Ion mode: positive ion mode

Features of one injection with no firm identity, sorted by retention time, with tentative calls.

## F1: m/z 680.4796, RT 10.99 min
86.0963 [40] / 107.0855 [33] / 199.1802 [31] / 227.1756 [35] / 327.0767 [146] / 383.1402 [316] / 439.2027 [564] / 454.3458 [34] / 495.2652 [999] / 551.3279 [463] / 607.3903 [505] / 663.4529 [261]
No confident formula. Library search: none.

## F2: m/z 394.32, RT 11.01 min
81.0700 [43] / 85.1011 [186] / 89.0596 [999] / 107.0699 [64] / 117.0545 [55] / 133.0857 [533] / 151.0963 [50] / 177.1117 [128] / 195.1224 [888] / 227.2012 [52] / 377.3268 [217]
Fragments with one fitting formula: 117.0545 C5H9O3+, 107.0699 C4H11O3+, 89.0596 C4H9O2+, 85.1011 C6H13+. No confident formula. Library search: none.

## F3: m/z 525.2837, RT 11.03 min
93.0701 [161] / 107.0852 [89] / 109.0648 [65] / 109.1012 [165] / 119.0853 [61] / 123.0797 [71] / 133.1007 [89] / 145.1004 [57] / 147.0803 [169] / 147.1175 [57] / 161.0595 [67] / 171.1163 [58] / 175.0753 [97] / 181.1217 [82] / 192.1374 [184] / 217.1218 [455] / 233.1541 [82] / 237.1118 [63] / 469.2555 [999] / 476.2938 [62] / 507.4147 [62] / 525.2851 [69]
Fragments with one fitting formula: 171.1163 C13H15+, 119.0853 C9H11+, 109.1012 C8H13+, 109.0648 C7H9O+, 107.0852 C8H11+, 93.0701 C7H9+. No confident formula. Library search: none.

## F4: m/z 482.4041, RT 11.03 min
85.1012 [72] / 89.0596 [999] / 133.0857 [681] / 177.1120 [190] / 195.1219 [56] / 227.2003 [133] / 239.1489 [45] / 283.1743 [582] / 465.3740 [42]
Fragments with one fitting formula: 89.0596 C4H9O2+, 85.1012 C6H13+. No confident formula. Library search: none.

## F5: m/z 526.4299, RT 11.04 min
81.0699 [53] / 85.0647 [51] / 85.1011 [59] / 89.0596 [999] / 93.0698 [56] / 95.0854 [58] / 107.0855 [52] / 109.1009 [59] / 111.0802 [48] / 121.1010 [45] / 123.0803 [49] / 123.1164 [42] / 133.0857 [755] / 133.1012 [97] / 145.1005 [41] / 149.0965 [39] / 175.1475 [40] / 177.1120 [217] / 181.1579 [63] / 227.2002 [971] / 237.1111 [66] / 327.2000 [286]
Fragments with one fitting formula: 109.1009 C8H13+, 107.0855 C8H11+, 95.0854 C7H11+, 93.0698 C7H9+, 89.0596 C4H9O2+, 85.1011 C6H13+, 85.0647 C5H9O+, 81.0699 C6H9+. No confident formula. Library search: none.

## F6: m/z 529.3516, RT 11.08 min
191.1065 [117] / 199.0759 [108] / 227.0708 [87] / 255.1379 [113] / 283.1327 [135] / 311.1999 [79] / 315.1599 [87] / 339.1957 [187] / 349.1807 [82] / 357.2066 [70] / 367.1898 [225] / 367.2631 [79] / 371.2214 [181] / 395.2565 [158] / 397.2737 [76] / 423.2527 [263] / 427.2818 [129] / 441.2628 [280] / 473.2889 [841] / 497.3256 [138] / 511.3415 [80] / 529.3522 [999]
No confident formula. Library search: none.

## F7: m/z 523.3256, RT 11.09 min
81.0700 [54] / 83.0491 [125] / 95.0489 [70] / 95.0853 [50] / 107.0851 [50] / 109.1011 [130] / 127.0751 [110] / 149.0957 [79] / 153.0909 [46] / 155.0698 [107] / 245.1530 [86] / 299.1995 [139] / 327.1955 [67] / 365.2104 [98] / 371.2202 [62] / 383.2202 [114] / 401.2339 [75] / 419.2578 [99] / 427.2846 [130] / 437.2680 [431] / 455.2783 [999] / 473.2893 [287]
Fragments with one fitting formula: 155.0698 C8H11O3+, 149.0957 C10H13O+, 127.0751 C7H11O2+, 109.1011 C8H13+, 107.0851 C8H11+, 95.0853 C7H11+, 95.0489 C6H7O+, 83.0491 C5H7O+, 81.0700 C6H9+. No confident formula. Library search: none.

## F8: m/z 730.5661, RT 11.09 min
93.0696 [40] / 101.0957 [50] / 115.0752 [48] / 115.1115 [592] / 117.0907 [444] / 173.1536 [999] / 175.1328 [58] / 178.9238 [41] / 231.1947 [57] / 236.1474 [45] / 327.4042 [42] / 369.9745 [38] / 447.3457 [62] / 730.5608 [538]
Fragments with one fitting formula: 173.1536 C10H21O2+, 117.0907 C6H13O2+, 115.1115 C7H15O+, 101.0957 C6H13O+. No confident formula. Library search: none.

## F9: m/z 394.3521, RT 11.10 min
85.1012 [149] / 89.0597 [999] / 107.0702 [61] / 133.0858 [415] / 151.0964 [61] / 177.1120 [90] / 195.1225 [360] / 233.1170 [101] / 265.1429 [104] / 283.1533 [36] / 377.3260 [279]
Fragments with one fitting formula: 151.0964 C6H15O4+, 107.0702 C4H11O3+, 89.0597 C4H9O2+, 85.1012 C6H13+. No confident formula. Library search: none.

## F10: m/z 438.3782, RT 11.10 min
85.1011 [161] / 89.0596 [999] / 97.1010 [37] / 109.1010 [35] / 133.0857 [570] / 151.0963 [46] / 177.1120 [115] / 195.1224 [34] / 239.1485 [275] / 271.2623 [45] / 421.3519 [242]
Fragments with one fitting formula: 89.0596 C4H9O2+, 85.1011 C6H13+. No confident formula. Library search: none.

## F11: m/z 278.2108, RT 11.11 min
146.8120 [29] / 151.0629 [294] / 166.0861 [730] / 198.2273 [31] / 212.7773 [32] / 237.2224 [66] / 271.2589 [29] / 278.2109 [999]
No confident formula. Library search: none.

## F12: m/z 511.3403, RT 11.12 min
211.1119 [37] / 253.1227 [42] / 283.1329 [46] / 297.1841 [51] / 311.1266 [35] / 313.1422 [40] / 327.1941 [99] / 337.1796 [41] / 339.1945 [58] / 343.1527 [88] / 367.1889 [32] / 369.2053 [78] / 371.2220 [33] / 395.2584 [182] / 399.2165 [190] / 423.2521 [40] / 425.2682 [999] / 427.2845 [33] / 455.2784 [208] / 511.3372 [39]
No confident formula. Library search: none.

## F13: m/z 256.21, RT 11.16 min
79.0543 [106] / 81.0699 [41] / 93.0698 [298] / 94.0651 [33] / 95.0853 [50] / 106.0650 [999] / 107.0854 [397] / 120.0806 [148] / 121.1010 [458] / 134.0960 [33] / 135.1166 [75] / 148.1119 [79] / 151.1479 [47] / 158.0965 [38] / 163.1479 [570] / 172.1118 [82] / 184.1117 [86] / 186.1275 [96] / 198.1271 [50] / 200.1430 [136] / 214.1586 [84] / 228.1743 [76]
Fragments with one fitting formula: 95.0853 C7H11+. No confident formula. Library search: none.

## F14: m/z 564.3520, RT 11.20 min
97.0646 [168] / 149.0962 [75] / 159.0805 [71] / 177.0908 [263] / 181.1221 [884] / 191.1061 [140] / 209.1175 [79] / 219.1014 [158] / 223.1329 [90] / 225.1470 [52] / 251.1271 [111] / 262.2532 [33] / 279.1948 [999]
Fragments with one fitting formula: 149.0962 C10H13O+, 97.0646 C6H9O+. No confident formula. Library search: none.

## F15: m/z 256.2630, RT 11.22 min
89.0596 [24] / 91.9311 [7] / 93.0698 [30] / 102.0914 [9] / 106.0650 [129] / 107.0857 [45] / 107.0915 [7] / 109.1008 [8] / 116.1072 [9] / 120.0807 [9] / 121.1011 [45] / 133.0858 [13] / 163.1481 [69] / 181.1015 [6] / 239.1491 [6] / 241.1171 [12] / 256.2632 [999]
Fragments with one fitting formula: 116.1072 C6H14NO+, 102.0914 C5H12NO+. No confident formula. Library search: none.

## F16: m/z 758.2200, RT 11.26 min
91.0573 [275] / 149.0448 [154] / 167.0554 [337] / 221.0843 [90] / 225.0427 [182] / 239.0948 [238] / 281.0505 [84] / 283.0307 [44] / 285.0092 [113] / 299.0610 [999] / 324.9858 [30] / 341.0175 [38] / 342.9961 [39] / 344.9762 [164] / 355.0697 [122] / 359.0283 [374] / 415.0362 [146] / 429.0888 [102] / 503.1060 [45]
Reads as siloxane background ion.

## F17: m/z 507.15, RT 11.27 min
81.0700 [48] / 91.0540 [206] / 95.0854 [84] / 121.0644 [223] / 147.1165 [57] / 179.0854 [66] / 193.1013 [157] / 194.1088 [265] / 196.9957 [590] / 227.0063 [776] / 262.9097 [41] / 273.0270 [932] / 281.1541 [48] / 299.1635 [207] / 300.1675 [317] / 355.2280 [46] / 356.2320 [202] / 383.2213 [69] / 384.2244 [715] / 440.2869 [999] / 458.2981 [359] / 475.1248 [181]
Fragments with one fitting formula: 147.1165 C11H15+, 121.0644 C8H9O+, 95.0854 C7H11+, 91.0540 C7H7+. No confident formula. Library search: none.

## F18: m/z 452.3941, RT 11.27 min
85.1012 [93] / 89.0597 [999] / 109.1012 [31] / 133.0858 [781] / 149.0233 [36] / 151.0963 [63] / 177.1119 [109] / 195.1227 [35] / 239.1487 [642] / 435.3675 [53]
Fragments with one fitting formula: 151.0963 C6H15O4+, 89.0597 C4H9O2+, 85.1012 C6H13+. No confident formula. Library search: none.

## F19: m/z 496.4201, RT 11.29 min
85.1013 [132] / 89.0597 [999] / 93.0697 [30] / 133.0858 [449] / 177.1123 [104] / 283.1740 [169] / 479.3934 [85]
Fragments with one fitting formula: 89.0597 C4H9O2+, 85.1013 C6H13+. No confident formula. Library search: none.

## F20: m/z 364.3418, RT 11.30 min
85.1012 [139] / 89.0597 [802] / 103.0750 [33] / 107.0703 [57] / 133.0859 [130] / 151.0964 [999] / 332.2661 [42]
Fragments with one fitting formula: 151.0964 C6H15O4+, 107.0703 C4H11O3+, 89.0597 C4H9O2+, 85.1012 C6H13+. No confident formula. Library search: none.

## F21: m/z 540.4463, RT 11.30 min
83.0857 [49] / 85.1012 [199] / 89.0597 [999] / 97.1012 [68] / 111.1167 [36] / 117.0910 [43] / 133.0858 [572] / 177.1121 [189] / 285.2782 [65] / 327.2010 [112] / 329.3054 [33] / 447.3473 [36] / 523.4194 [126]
Fragments with one fitting formula: 97.1012 C7H13+, 89.0597 C4H9O2+, 85.1012 C6H13+. No confident formula. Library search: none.

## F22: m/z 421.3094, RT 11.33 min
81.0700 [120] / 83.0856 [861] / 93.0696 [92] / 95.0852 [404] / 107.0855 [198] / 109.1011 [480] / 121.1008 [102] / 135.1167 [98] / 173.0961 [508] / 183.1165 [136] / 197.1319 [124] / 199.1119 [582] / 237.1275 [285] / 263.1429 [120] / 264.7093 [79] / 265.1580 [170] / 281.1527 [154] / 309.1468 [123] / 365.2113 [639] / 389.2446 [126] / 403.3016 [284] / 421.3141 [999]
Fragments with one fitting formula: 135.1167 C10H15+, 121.1008 C9H13+, 109.1011 C8H13+, 107.0855 C8H11+, 95.0852 C7H11+, 93.0696 C7H9+, 83.0856 C6H11+, 81.0700 C6H9+. No confident formula. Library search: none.
